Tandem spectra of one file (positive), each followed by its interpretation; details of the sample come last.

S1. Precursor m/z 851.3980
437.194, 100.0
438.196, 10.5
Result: Ion formula probably C48H60NaO12+. Another ion of the same compound would help confirm this. Retention 583 s.
Fragment ions: 437.194 C24H30NaO6+

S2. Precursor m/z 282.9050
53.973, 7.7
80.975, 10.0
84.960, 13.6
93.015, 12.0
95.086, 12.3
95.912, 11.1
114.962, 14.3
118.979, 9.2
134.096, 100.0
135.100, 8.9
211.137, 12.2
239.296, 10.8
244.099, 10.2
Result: No confident match or formula. Retention 590 s.

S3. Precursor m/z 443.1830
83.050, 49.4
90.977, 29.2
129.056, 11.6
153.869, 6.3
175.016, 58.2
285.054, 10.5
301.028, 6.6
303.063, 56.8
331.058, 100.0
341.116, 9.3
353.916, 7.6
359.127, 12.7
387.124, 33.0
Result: Tentative formulas, best first: C26H28NaO5+ (49% of fragment height). Retention 597 s.

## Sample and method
Acquired on: Thermo Fusion
Run type: blank
Title: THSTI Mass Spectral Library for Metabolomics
